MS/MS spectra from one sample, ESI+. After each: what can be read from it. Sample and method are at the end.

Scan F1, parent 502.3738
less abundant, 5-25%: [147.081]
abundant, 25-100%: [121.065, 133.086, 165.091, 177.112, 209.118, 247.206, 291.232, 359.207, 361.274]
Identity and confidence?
Tentatively CCCCCCCCCc1ccc(OCCOCCOCCOCCOCCOCCO)cc1 or a related isomer (C27H48O7, [M+NH4]+). Class: Benzene and substituted derivatives. Confidence 0.51. Observed at 7.1 min.
Peak assignments: m/z 359.207 C18H31O7+ | m/z 247.206 C17H27O+ | m/z 209.118 C12H17O3+ | m/z 165.091 C10H13O2+ | m/z 147.081 C10H11O+ | m/z 121.065 C8H9O+
Possible structures for C27H48O7 [M+NH4]+ (probability): CCCCCCCCCc1ccc(OCCOCCOCCOCCOCCOCCO)cc1 37% | CCCCCCC(C)(C)c1ccc(OCCOCCOCCOCCOCCOCCO)cc1 29% | CCC(C)CCC(CC)c1ccc(OCCOCCOCCOCCOCCOCCO)cc1 4% | not listed 30%

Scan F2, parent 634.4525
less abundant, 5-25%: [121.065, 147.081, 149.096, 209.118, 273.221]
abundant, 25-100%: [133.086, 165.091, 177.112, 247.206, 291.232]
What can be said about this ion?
Tentatively Nonoxynol-9, CCCCCCCCCc1ccc(OCCOCCOCCOCCOCCOCCOCCOCCOCCO)cc1 (C33H60O10, [M+NH4]+). Class: Phenol ethers. Confidence 0.52. Observed at 7.1 min.
Peak assignments: m/z 291.232 C19H31O2+ | m/z 273.221 C19H29O+ | m/z 247.206 C17H27O+ | m/z 209.118 C12H17O3+ | m/z 177.112 C8H17O4+ | m/z 165.091 C10H13O2+ | m/z 149.096 C10H13O+ | m/z 147.081 C10H11O+ | m/z 133.086 C6H13O3+ | m/z 121.065 C8H9O+
Possible structures for C33H60O10 [M+NH4]+ (probability): Nonoxynol-9, CCCCCCCCCc1ccc(OCCOCCOCCOCCOCCOCCOCCOCCOCCO)cc1 52% | CCC(C)CCC(CC)c1ccc(OCCOCCOCCOCCOCCOCCOCCOCCOCCO)cc1 7% | CCC(C)CC(C)(CC)c1ccc(OCCOCCOCCOCCOCCOCCOCCOCCOCCO)cc1 6% | CCCCCCC(C)(C)c1ccc(OCCOCCOCCOCCOCCOCCOCCOCCOCCO)cc1 5% | not listed 30%

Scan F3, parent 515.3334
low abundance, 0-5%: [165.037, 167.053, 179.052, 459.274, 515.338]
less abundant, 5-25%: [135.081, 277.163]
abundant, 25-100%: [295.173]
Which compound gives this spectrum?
Low-mass fragments fit 135.081 C9H11O+. Candidate ion formulas, none certain: C27H51N2O3S2+, score 0.13. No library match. Observed at 7.2 min.

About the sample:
Source: Homo sapiens
MS platform: LTQ Orbitrap Velos
Sample metadata: time: 72 h; method: positive ion mode lipidomics, LC-MS/MS; strain: Huh7 cell line; material: cultured cells (lipid extract); dose: 5 uM
Data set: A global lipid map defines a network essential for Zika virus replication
